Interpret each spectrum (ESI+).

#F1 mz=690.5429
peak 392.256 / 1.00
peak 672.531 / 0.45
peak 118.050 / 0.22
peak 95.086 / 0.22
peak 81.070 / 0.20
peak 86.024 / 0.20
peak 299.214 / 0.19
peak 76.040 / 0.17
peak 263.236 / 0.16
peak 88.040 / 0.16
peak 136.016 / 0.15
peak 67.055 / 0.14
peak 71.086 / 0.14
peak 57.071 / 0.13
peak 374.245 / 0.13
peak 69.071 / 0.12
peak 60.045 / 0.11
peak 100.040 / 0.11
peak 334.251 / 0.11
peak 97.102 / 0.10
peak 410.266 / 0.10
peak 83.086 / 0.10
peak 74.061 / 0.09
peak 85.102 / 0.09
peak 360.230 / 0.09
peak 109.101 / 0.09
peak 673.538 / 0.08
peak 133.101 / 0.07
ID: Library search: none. Formula: undetermined. By mass alone: 118.050 C4H8NO3+, 109.101 C8H13+, 100.040 C4H6NO2+, 97.102 C7H13+, 95.086 C7H11+, 88.040 C3H6NO2+, 86.024 C3H4NO2+, 85.102 C6H13+, 83.086 C6H11+, 81.070 C6H9+, 76.040 C2H6NO2+, 74.061 C3H8NO+, 71.086 C5H11+, 67.055 C5H7+. RT = 16.1 min

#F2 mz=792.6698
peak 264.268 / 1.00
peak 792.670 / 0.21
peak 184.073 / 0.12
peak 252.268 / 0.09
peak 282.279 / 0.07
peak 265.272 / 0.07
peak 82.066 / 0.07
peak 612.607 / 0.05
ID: Composition C48H90NO7+; not identified further. RT = 16.1 min

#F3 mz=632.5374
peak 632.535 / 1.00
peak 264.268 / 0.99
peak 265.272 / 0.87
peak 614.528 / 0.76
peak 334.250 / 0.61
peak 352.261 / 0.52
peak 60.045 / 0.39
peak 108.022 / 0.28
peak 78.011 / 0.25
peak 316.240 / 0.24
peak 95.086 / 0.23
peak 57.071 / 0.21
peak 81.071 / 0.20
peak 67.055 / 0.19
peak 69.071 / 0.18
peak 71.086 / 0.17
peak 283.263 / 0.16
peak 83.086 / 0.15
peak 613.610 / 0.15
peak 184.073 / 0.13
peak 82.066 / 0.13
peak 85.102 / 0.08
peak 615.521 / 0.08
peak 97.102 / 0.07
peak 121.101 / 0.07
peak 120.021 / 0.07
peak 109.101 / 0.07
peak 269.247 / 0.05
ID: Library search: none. Formula: undetermined. Losses from the precursor: H2O to 614.528. By mass alone: 121.101 C9H13+, 109.101 C8H13+, 97.102 C7H13+, 95.086 C7H11+, 85.102 C6H13+, 83.086 C6H11+, 82.066 C5H8N+, 81.071 C6H9+, 71.086 C5H11+, 69.071 C5H9+, 67.055 C5H7+. RT = 16.1 min

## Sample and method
Mass spectrometer: Q-Exactive MS
Study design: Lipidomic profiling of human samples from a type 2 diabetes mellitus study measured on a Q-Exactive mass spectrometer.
Run type: pooled QC
Title: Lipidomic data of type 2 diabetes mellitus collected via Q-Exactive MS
Keywords: metabolomics
Repository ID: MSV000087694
